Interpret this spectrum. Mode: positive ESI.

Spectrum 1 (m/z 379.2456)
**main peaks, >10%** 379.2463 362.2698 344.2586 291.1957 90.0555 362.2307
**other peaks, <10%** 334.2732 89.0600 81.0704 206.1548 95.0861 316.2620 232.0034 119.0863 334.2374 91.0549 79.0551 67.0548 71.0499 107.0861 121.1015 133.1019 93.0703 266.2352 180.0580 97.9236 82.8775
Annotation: Composition C20H36NaO5+; not identified further. Another ion of the same compound would help confirm this. Retention 1169 s.

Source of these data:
Organism: Cyrtopodium glutiniferum
Mass spectrometer: Q Exactive Plus
Preparation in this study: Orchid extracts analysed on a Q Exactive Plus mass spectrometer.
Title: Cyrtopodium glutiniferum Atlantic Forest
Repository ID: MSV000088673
